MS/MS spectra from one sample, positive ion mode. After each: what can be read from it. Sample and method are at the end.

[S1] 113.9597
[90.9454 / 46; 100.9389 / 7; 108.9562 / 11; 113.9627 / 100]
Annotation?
Reads as inorganic or metal-containing ion. Retention time: 12.0 min.

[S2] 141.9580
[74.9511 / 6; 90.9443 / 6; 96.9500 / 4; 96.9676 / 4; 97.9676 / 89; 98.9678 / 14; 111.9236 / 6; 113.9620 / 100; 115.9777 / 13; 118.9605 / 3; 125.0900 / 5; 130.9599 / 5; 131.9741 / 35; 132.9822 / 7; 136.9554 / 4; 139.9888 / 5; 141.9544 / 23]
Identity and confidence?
Reads as inorganic or metal-containing ion. Retention time: 12.2 min.

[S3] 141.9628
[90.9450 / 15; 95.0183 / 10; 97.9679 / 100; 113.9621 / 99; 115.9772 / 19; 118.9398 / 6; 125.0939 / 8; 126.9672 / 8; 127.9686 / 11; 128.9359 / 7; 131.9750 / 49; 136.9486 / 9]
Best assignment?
Reads as inorganic or metal-containing ion. Retention time: 12.2 min.

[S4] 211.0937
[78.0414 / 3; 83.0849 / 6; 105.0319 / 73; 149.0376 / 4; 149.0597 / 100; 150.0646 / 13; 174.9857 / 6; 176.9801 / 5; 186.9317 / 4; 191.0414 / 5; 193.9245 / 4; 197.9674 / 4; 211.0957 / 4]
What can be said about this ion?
Best ion formula, uncertain: C9H16NaO4+. The call may need more than this one scan. Retention time: 12.9 min.

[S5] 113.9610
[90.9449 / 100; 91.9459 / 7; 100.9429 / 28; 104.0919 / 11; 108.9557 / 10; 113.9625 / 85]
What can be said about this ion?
Reads as inorganic or metal-containing ion. A better scan would help confirm this. Retention time: 12.2 min.

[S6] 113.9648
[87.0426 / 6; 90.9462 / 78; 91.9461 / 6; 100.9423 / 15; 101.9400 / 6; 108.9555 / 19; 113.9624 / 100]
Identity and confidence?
Likely iron adduct ion: FeC2H4NO+. Retention time: 12.8 min.

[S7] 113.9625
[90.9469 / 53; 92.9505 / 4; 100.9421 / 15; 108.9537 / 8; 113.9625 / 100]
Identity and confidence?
Reads as inorganic or metal-containing ion. A better scan would help confirm this. Retention time: 12.1 min.

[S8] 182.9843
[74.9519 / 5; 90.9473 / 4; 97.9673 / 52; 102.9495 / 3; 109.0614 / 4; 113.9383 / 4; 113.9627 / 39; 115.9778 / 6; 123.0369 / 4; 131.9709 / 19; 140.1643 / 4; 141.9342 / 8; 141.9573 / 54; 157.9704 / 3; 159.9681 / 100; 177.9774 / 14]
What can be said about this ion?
Reads as inorganic or metal-containing ion. Retention time: 12.7 min.

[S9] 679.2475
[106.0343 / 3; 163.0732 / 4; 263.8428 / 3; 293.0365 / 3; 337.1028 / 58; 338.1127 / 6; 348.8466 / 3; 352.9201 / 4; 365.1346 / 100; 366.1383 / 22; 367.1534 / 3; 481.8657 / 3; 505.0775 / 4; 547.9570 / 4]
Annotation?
Best ion formula, uncertain: C35H35N8O5S+. A better scan would help confirm this. Retention time: 12.6 min.
Ranked candidates for C35H34N8O5S [M+H]+: [C-]#[N+]C(=Cc1cc2c(s1)-c1ccc(N(C)CCOC(=O)NCc3ccc(COc4nc(N)nc5nc[nH]c45)cc3)cc1C2(C)C)C(=O)OC, p=0.19; COC(=O)C(C#N)=Cc1cc2c(s1)-c1ccc(N(C)CCOC(=O)NCc3ccc(COc4nc(N)nc5nc[nH]c45)cc3)cc1C2(C)C, p=0.11; not listed, p=0.70
Annotated peaks: 163.0732 C6H7N6+

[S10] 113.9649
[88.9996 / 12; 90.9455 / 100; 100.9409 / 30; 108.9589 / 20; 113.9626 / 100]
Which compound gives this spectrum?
Likely iron adduct ion: FeC2H4NO+. Retention time: 12.2 min.

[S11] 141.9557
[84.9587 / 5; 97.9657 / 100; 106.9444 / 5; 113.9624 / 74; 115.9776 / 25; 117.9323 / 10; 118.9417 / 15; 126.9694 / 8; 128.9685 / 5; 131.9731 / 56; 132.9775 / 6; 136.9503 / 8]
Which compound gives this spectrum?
Reads as inorganic or metal-containing ion. Retention time: 12.0 min.

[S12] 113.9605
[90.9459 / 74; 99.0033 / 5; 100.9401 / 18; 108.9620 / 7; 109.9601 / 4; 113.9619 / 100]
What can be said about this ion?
Reads as inorganic or metal-containing ion. A better scan would help confirm this. Retention time: 12.7 min.

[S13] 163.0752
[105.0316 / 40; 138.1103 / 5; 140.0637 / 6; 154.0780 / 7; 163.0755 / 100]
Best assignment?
C10H11O2+; most likely C10H10O2 as [M+H]+. No structure assigned. Retention time: 12.5 min.

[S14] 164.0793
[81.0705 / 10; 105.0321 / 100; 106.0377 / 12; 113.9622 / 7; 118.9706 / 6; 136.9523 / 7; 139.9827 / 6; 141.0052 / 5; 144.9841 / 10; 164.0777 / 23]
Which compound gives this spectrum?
C8H10N3O+; most likely C8H9N3O as [M+H]+. No structure assigned. Retention time: 12.0 min.
Annotated peaks: 105.0321 C5H3N3+•; 81.0705 C6H9+

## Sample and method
Species: Homo sapiens
Acquired on: maXis
This injection: material: feces
Title: Danone fermentation study
Tags: fecal, fermentation, fermented foods
